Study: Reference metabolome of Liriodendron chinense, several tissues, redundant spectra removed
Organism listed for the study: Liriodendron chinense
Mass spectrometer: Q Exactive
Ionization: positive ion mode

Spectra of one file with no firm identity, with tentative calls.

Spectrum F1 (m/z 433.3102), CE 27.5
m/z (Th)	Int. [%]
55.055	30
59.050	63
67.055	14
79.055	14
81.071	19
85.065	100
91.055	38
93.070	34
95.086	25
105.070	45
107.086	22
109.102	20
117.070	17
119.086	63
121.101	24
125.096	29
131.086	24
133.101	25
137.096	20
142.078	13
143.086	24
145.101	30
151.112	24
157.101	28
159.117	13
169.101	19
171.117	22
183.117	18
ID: Tentative composition C30H41O2+. Class: Prenol lipids. (p = 0.81).
Ranked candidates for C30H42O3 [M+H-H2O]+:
  CC(C=CC=C(C)C=CC1=C(C)CC(O)CC1(C)C)=CC=CC=C(C)C=CC(=O)C(C)(C)O, p=0.06
  CC(C=CC=C(C)C=CC12OC1(C)CC(O)CC2(C)C)=CC=CC=C(C)C=CC=C(C)CO (in silico), p=0.05
  other, p=0.89
Annotated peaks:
  m/z 55.055 C4H7+
  m/z 59.050 C3H7O+
  m/z 67.055 C5H7+
  m/z 79.055 C6H7+
  m/z 81.071 C6H9+
  m/z 85.065 C5H9O+
  m/z 91.055 C7H7+
  m/z 93.070 C7H9+
  m/z 95.086 C7H11+
  m/z 105.070 C8H9+
  m/z 107.086 C8H11+
  m/z 109.102 C8H13+
  m/z 117.070 C9H9+
  m/z 119.086 C9H11+
  m/z 121.101 C9H13+
  m/z 125.096 C8H13O+
  m/z 131.086 C10H11+
  m/z 133.101 C10H13+
  m/z 137.096 C9H13O+
  m/z 142.078 C11H10+•
  m/z 143.086 C11H11+
  m/z 145.101 C11H13+
  m/z 151.112 C10H15O+
  m/z 157.101 C12H13+
  m/z 159.117 C12H15+
  m/z 169.101 C13H13+
  m/z 171.117 C13H15+
  m/z 183.117 C14H15+

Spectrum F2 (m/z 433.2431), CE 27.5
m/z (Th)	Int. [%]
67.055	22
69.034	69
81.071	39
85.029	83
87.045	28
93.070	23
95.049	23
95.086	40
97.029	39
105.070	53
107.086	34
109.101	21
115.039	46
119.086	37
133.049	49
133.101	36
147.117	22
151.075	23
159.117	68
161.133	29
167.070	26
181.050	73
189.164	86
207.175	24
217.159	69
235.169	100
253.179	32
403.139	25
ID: Ion C21H37O9+, likely [M+H]+ of C21H36O9; structure open. (p = 0.84).
Annotated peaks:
  m/z 67.055 C5H7+
  m/z 69.034 C4H5O+
  m/z 81.071 C6H9+
  m/z 85.029 C4H5O2+
  m/z 87.045 C4H7O2+
  m/z 93.070 C7H9+
  m/z 95.049 C6H7O+
  m/z 95.086 C7H11+
  m/z 97.029 C5H5O2+
  m/z 105.070 C8H9+
  m/z 107.086 C8H11+
  m/z 109.101 C8H13+
  m/z 115.039 C5H7O3+
  m/z 119.086 C9H11+
  m/z 133.049 C5H9O4+
  m/z 133.101 C10H13+
  m/z 147.117 C11H15+
  m/z 151.075 C9H11O2+
  m/z 159.117 C12H15+
  m/z 161.133 C12H17+
  m/z 167.070 C9H11O3+
  m/z 181.050 C9H9O4+
  m/z 189.164 C14H21+
  m/z 207.175 C14H23O+
  m/z 217.159 C15H21O+
  m/z 235.169 C15H23O2+ (C6H14O7 lost)

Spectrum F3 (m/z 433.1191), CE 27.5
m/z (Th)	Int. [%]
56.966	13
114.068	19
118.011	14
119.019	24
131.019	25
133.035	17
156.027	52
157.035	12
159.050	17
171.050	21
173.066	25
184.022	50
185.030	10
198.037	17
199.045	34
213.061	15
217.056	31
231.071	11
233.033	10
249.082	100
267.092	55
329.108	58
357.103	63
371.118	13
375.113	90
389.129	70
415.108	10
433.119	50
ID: Precursor loses H2O to 415.108, CO2 to 389.129. Formula candidates: C22H22N2NaO4S+ (92% of fragment height).

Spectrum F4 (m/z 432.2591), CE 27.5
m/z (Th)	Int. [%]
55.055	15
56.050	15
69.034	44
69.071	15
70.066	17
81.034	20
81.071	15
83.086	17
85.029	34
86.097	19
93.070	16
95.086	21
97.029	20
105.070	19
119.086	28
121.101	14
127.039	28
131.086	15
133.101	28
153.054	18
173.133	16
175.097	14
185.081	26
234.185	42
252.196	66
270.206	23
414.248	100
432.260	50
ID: Ion C21H38NO8+, likely [M+H]+ of C21H37NO8; structure open. (p = 0.81).
Annotated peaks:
  m/z 55.055 C4H7+
  m/z 56.050 C3H6N+
  m/z 69.034 C4H5O+
  m/z 69.071 C5H9+
  m/z 70.066 C4H8N+
  m/z 81.034 C5H5O+
  m/z 81.071 C6H9+
  m/z 83.086 C6H11+
  m/z 85.029 C4H5O2+
  m/z 86.097 C5H12N+
  m/z 93.070 C7H9+
  m/z 95.086 C7H11+
  m/z 97.029 C5H5O2+
  m/z 105.070 C8H9+
  m/z 119.086 C9H11+
  m/z 121.101 C9H13+
  m/z 127.039 C6H7O3+
  m/z 131.086 C10H11+
  m/z 133.101 C10H13+
  m/z 153.054 C8H9O3+
  m/z 173.133 C13H17+
  m/z 175.097 C8H15O4+
  m/z 185.081 C9H13O4+
  m/z 234.185 C15H24NO+ (C6H14O7 lost)
  m/z 252.196 C15H26NO2+ (C6H12O6 lost)
  m/z 270.206 C15H28NO3+ (C6H10O5 lost)
  m/z 414.248 C21H36NO7+ (H2O lost)
  m/z 432.260 precursor

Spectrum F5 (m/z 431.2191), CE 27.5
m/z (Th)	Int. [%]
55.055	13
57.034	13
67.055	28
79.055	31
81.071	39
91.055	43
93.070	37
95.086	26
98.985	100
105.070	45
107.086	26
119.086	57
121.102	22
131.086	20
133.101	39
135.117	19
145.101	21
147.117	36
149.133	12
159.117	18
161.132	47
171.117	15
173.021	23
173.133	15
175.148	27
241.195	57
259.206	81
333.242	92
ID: Probably LPA 18:4, C21H35O7P, as [M+H]+. (p = 0.80).
Annotated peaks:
  m/z 55.055 C4H7+
  m/z 57.034 C3H5O+
  m/z 67.055 C5H7+
  m/z 79.055 C6H7+
  m/z 81.071 C6H9+
  m/z 91.055 C7H7+
  m/z 93.070 C7H9+
  m/z 95.086 C7H11+
  m/z 98.985 H4O4P+
  m/z 105.070 C8H9+
  m/z 107.086 C8H11+
  m/z 119.086 C9H11+
  m/z 121.102 C9H13+
  m/z 131.086 C10H11+
  m/z 133.101 C10H13+
  m/z 135.117 C10H15+
  m/z 145.101 C11H13+
  m/z 147.117 C11H15+
  m/z 149.133 C11H17+
  m/z 159.117 C12H15+
  m/z 161.132 C12H17+
  m/z 171.117 C13H15+
  m/z 173.021 C3H10O6P+
  m/z 173.133 C13H17+
  m/z 175.148 C13H19+
  m/z 241.195 C18H25+ (C3H11O7P lost)
  m/z 259.206 C18H27O+ (C3H9O6P lost)
  m/z 333.242 C21H33O3+ (H3PO4 lost)

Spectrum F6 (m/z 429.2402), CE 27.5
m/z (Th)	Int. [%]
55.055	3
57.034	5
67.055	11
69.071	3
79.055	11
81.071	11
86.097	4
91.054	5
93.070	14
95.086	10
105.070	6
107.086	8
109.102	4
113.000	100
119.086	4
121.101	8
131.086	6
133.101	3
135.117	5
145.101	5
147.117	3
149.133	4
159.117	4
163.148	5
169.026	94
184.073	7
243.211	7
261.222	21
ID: Formula candidates: C22H38O6P+ (77% of fragment height). The first would be C22H37O6P as [M+H]+. Under C22H38O6P+: fragments: 261.222 C18H29O+, 243.211 C18H27+, 169.026 C4H10O5P+, 163.148 C12H19+, 145.101 C11H13+, 135.117 C10H15+, 131.086 C10H11+, 121.101 C9H13+, 113.000 CH6O4P+, 109.102 C8H13+, 107.086 C8H11+, 105.070 C8H9+, 95.086 C7H11+, 93.070 C7H9+, 91.054 C7H7+, 81.071 C6H9+, 79.055 C6H7+, 67.055 C5H7+, 57.034 C3H5O+.

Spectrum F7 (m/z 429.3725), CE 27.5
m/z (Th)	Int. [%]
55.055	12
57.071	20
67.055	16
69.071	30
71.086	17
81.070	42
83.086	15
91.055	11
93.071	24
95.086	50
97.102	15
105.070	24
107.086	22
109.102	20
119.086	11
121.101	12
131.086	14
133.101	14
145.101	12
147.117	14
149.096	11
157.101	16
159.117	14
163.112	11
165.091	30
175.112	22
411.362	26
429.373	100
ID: Tentative composition C29H49O2+. This spectrum alone may not be enough to confirm it. (p = 0.62).
Ranked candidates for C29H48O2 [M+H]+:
  CCC(CCC(C)C1CCC2C3C(=O)C=C4CC(O)CCC4(C)C3CCC12C)C(C)C, p=0.13
  CCC(CCC(C)C1CCC2C3C(C=O)=C4CC(O)CCC4(C)C3CCC12C)C(C)C, p=0.04
  other, p=0.83
Annotated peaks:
  m/z 55.055 C4H7+
  m/z 57.071 C4H9+
  m/z 67.055 C5H7+
  m/z 69.071 C5H9+
  m/z 71.086 C5H11+
  m/z 81.070 C6H9+
  m/z 83.086 C6H11+
  m/z 91.055 C7H7+
  m/z 93.071 C7H9+
  m/z 95.086 C7H11+
  m/z 97.102 C7H13+
  m/z 105.070 C8H9+
  m/z 107.086 C8H11+
  m/z 109.102 C8H13+
  m/z 119.086 C9H11+
  m/z 121.101 C9H13+
  m/z 131.086 C10H11+
  m/z 133.101 C10H13+
  m/z 145.101 C11H13+
  m/z 147.117 C11H15+
  m/z 149.096 C10H13O+
  m/z 157.101 C12H13+
  m/z 159.117 C12H15+
  m/z 163.112 C11H15O+
  m/z 165.091 C10H13O2+
  m/z 175.112 C12H15O+
  m/z 411.362 C29H47O+ (H2O lost)
  m/z 429.373 precursor

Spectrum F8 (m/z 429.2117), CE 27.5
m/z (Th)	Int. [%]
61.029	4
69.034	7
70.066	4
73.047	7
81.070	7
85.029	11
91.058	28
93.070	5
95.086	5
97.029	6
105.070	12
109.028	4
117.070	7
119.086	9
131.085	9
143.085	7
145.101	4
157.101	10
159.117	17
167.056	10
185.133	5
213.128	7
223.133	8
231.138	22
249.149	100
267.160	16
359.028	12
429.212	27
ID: Ion C21H33O9+, likely [M+H]+ of C21H32O9; structure open. (p = 0.89).
Annotated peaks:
  m/z 61.029 C2H5O2+
  m/z 69.034 C4H5O+
  m/z 81.070 C6H9+
  m/z 85.029 C4H5O2+
  m/z 93.070 C7H9+
  m/z 95.086 C7H11+
  m/z 97.029 C5H5O2+
  m/z 105.070 C8H9+
  m/z 109.028 C6H5O2+
  m/z 117.070 C9H9+
  m/z 119.086 C9H11+
  m/z 131.085 C10H11+
  m/z 143.085 C11H11+
  m/z 145.101 C11H13+
  m/z 157.101 C12H13+
  m/z 159.117 C12H15+
  m/z 167.056 C5H11O6+
  m/z 185.133 C14H17+
  m/z 213.128 C15H17O+
  m/z 223.133 C13H19O3+
  m/z 231.138 C15H19O2+ (C6H14O7 lost)
  m/z 249.149 C15H21O3+ (C6H12O6 lost)
  m/z 267.160 C15H23O4+ (C6H10O5 lost)
  m/z 429.212 precursor

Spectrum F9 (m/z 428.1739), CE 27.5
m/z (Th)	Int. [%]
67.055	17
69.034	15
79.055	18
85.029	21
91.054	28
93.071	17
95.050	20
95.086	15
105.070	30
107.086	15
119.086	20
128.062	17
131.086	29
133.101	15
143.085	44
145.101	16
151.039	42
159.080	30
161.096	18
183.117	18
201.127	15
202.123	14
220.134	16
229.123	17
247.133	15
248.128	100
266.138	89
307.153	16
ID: Tentative composition C20H30NO7S+. (p = 0.57).
Annotated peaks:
  m/z 67.055 C5H7+
  m/z 69.034 C4H5O+
  m/z 79.055 C6H7+
  m/z 85.029 C4H5O2+
  m/z 91.054 C7H7+
  m/z 93.071 C7H9+
  m/z 95.050 C6H7O+
  m/z 95.086 C7H11+
  m/z 105.070 C8H9+
  m/z 107.086 C8H11+
  m/z 119.086 C9H11+
  m/z 128.062 C10H8+•
  m/z 131.086 C10H11+
  m/z 133.101 C10H13+
  m/z 143.085 C11H11+
  m/z 145.101 C11H13+
  m/z 151.039 C8H7O3+
  m/z 159.080 C11H11O+
  m/z 161.096 C11H13O+
  m/z 183.117 C14H15+
  m/z 201.127 C14H17O+
  m/z 202.123 C13H16NO+
  m/z 220.134 C13H18NO2+
  m/z 229.123 C15H17O2+ (C5H13NO5S lost)
  m/z 247.133 C15H19O3+ (C5H11NO4S lost)
  m/z 248.128 C14H18NO3+ (C6H12O4S lost)
  m/z 266.138 C14H20NO4+ (C6H10O3S lost)

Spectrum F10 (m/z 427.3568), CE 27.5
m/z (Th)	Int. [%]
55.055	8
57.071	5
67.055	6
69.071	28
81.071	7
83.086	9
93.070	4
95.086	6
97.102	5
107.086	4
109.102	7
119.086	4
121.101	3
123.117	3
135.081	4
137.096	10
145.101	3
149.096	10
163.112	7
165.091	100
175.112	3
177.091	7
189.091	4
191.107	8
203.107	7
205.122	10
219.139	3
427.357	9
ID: Ion C29H47O2+, likely [M+H]+ of C29H46O2; structure open. Class: Prenol lipids. (p = 0.84).
Ranked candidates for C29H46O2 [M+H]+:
  CC(C)=CCCC(C)=CCCC(C)CCCC1(C)CCc2c(C)c(O)c(C)c(C)c2O1, p=0.49
  other, p=0.51
Annotated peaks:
  m/z 55.055 C4H7+
  m/z 57.071 C4H9+
  m/z 67.055 C5H7+
  m/z 69.071 C5H9+
  m/z 81.071 C6H9+
  m/z 83.086 C6H11+
  m/z 93.070 C7H9+
  m/z 95.086 C7H11+
  m/z 97.102 C7H13+
  m/z 109.102 C8H13+
  m/z 137.096 C9H13O+
  m/z 149.096 C10H13O+
  m/z 163.112 C11H15O+
  m/z 165.091 C10H13O2+
  m/z 177.091 C11H13O2+
  m/z 189.091 C12H13O2+
  m/z 191.107 C12H15O2+
  m/z 203.107 C13H15O2+
  m/z 205.122 C13H17O2+
  m/z 427.357 precursor

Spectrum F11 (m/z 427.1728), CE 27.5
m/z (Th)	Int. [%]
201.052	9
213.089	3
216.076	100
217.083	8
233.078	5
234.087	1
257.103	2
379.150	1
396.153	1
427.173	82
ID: Ion C22H28NaO7+, likely [M+Na]+ of C22H28O7; structure open. (p = 0.85).
Ranked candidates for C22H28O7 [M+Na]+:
  C=CCc1cc(OC)c(OC(C)C(O)c2cc(OC)c(O)c(OC)c2)c(OC)c1, p=0.17
  C=CCc1cc(OC)c(OC(C)C(O)c2cc(O)c(OC)c(OC)c2)c(OC)c1, p=0.12
  other, p=0.71
Annotated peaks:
  m/z 201.052 C10H10NaO3+
  m/z 216.076 C11H13NaO3+•
  m/z 217.083 C11H14NaO3+
  m/z 233.078 C11H14NaO4+ (C11H14O3 lost)
  m/z 427.173 precursor

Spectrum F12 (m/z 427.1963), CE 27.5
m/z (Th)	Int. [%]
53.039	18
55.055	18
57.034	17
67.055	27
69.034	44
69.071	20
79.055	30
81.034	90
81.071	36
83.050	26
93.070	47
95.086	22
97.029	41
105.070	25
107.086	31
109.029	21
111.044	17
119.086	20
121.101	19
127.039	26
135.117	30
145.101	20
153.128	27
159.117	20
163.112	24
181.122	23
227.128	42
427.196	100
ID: Tentative composition C21H31O9+. (p = 0.81).
Annotated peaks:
  m/z 53.039 C4H5+
  m/z 55.055 C4H7+
  m/z 57.034 C3H5O+
  m/z 67.055 C5H7+
  m/z 69.034 C4H5O+
  m/z 69.071 C5H9+
  m/z 79.055 C6H7+
  m/z 81.034 C5H5O+
  m/z 81.071 C6H9+
  m/z 83.050 C5H7O+
  m/z 93.070 C7H9+
  m/z 95.086 C7H11+
  m/z 97.029 C5H5O2+
  m/z 105.070 C8H9+
  m/z 107.086 C8H11+
  m/z 109.029 C6H5O2+
  m/z 111.044 C6H7O2+
  m/z 119.086 C9H11+
  m/z 121.101 C9H13+
  m/z 127.039 C6H7O3+
  m/z 135.117 C10H15+
  m/z 145.101 C11H13+
  m/z 153.128 C10H17O+
  m/z 159.117 C12H15+
  m/z 163.112 C11H15O+
  m/z 181.122 C11H17O2+
  m/z 227.128 C12H19O4+
  m/z 427.196 precursor

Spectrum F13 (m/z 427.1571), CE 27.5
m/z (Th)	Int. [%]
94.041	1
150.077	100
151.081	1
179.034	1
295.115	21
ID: Tentatively CC(O)C(NC(=O)N(C)c1ncnc2c1ncn2C1OC(CO)C(O)C1O)C(=O)O (C16H22N6O8, [M+H]+). Class: Purine nucleosides. (p = 0.51).
Ranked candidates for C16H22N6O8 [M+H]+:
  CC(O)C(NC(=O)N(C)c1ncnc2c1ncn2C1OC(CO)C(O)C1O)C(=O)O, p=0.51
  CN(C(=O)NC1OCC(O)C1O)c1ncnc2c1ncn2C1OC(CO)C(O)C1O, p=0.03
  other, p=0.46
Annotated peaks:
  m/z 150.077 C6H8N5+
  m/z 295.115 C11H15N6O4+ (C5H8O4 lost)

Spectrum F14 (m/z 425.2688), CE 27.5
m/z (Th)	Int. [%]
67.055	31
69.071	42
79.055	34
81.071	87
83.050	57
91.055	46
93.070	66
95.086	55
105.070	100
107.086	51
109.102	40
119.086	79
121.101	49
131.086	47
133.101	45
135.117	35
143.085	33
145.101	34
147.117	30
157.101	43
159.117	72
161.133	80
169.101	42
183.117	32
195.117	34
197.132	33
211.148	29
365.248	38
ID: Tentative composition C27H37O4+. (p = 0.63).
Annotated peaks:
  m/z 67.055 C5H7+
  m/z 69.071 C5H9+
  m/z 79.055 C6H7+
  m/z 81.071 C6H9+
  m/z 83.050 C5H7O+
  m/z 91.055 C7H7+
  m/z 93.070 C7H9+
  m/z 95.086 C7H11+
  m/z 105.070 C8H9+
  m/z 107.086 C8H11+
  m/z 109.102 C8H13+
  m/z 119.086 C9H11+
  m/z 121.101 C9H13+
  m/z 131.086 C10H11+
  m/z 133.101 C10H13+
  m/z 135.117 C10H15+
  m/z 143.085 C11H11+
  m/z 145.101 C11H13+
  m/z 147.117 C11H15+
  m/z 157.101 C12H13+
  m/z 159.117 C12H15+
  m/z 161.133 C12H17+
  m/z 169.101 C13H13+
  m/z 183.117 C14H15+
  m/z 195.117 C15H15+
  m/z 197.132 C15H17+
  m/z 211.148 C16H19+
  m/z 365.248 C25H33O2+ (C2H4O2 lost)

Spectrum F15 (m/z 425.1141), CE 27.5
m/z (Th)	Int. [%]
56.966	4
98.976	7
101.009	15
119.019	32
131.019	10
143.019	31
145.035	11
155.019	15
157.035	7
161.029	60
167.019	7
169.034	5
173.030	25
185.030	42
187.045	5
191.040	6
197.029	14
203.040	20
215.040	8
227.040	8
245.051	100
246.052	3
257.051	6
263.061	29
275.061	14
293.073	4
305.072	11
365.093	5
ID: Precursor loses C6H10O5 to 263.061, C6H12O6 to 245.051, C12H20O10 to 101.009. Formula candidates: C20H22N2NaO5S+ (91% of fragment height).

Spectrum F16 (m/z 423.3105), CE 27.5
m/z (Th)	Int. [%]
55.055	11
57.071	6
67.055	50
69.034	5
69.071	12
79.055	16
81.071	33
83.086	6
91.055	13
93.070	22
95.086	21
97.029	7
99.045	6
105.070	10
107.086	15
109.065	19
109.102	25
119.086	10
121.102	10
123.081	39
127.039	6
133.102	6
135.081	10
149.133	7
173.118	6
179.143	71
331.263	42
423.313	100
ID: Ion C25H43O5+, likely [M+H]+ of C25H42O5; structure open. (p = 0.81).
Ranked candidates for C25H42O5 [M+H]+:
  CCCCCc1oc(C=CCCCCCCCCC(=O)OCC(O)CO)c(C)c1C (in silico), p=0.16
  other, p=0.84
Annotated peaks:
  m/z 55.055 C4H7+
  m/z 57.071 C4H9+
  m/z 67.055 C5H7+
  m/z 69.034 C4H5O+
  m/z 69.071 C5H9+
  m/z 79.055 C6H7+
  m/z 81.071 C6H9+
  m/z 83.086 C6H11+
  m/z 91.055 C7H7+
  m/z 93.070 C7H9+
  m/z 95.086 C7H11+
  m/z 97.029 C5H5O2+
  m/z 99.045 C5H7O2+
  m/z 105.070 C8H9+
  m/z 107.086 C8H11+
  m/z 109.065 C7H9O+
  m/z 109.102 C8H13+
  m/z 119.086 C9H11+
  m/z 121.102 C9H13+
  m/z 123.081 C8H11O+
  m/z 127.039 C6H7O3+
  m/z 133.102 C10H13+
  m/z 135.081 C9H11O+
  m/z 149.133 C11H17+
  m/z 173.118 C9H17O3+
  m/z 179.143 C12H19O+
  m/z 331.263 C22H35O2+ (C3H8O3 lost)
  m/z 423.313 precursor

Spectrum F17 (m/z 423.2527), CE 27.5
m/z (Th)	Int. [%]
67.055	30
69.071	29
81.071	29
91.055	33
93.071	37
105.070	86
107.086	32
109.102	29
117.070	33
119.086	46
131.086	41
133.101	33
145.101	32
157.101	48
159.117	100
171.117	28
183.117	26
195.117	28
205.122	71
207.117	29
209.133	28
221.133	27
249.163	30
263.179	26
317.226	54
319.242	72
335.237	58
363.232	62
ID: Tentative composition C27H35O4+. (p = 0.59).
Annotated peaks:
  m/z 67.055 C5H7+
  m/z 69.071 C5H9+
  m/z 81.071 C6H9+
  m/z 91.055 C7H7+
  m/z 93.071 C7H9+
  m/z 105.070 C8H9+
  m/z 107.086 C8H11+
  m/z 109.102 C8H13+
  m/z 117.070 C9H9+
  m/z 119.086 C9H11+
  m/z 131.086 C10H11+
  m/z 133.101 C10H13+
  m/z 145.101 C11H13+
  m/z 157.101 C12H13+
  m/z 159.117 C12H15+
  m/z 171.117 C13H15+
  m/z 183.117 C14H15+
  m/z 195.117 C15H15+
  m/z 205.122 C13H17O2+
  m/z 207.117 C16H15+
  m/z 209.133 C16H17+
  m/z 221.133 C17H17+
  m/z 249.163 C19H21+ (C8H14O4 lost)
  m/z 263.179 C20H23+ (C7H12O4 lost)
  m/z 317.226 C24H29+ (C3H6O4 lost)
  m/z 319.242 C24H31+ (C3H4O4 lost)
  m/z 335.237 C24H31O+ (C3H4O3 lost)
  m/z 363.232 C25H31O2+ (C2H4O2 lost)

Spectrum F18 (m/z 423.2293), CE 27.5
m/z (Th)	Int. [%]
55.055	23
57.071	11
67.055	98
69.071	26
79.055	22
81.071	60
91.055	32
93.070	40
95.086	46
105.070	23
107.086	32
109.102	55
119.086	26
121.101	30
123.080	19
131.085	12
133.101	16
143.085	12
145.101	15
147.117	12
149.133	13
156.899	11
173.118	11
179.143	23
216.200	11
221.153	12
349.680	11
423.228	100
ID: Fragments with one fitting formula: 149.133 C11H17+, 147.117 C11H15+, 145.101 C11H13+, 133.101 C10H13+, 131.085 C10H11+, 123.080 C8H11O+, 121.101 C9H13+, 119.086 C9H11+, 109.102 C8H13+, 107.086 C8H11+, 105.070 C8H9+, 93.070 C7H9+.

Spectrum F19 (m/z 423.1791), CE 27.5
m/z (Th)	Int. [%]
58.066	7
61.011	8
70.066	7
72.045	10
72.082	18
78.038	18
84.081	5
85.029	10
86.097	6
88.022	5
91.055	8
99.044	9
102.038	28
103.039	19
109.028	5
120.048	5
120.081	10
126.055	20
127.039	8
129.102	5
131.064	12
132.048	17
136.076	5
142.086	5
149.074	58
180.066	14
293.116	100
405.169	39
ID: Ion C17H31N2O8S+, likely [M+H]+ of C17H30N2O8S; structure open. (p = 0.77).
Annotated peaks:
  m/z 58.066 C3H8N+
  m/z 61.011 C2H5S+
  m/z 70.066 C4H8N+
  m/z 72.045 C3H6NO+
  m/z 72.082 C4H10N+
  m/z 78.038 C2H8NS+
  m/z 84.081 C5H10N+
  m/z 85.029 C4H5O2+
  m/z 86.097 C5H12N+
  m/z 88.022 C3H6NS+
  m/z 91.055 C7H7+
  m/z 99.044 C5H7O2+
  m/z 102.038 C4H8NS+
  m/z 103.039 C4H7O3+
  m/z 109.028 C6H5O2+
  m/z 120.048 C4H10NOS+
  m/z 120.081 C8H10N+
  m/z 126.055 C6H8NO2+
  m/z 127.039 C6H7O3+
  m/z 129.102 C6H13N2O+
  m/z 131.064 C5H11N2S+
  m/z 132.048 C5H10NOS+
  m/z 136.076 C8H10NO+
  m/z 142.086 C7H12NO2+
  m/z 149.074 C5H13N2OS+
  m/z 180.066 C9H10NO3+
  m/z 293.116 C11H21N2O5S+ (C6H10O3 lost)
  m/z 405.169 C17H29N2O7S+ (H2O lost)
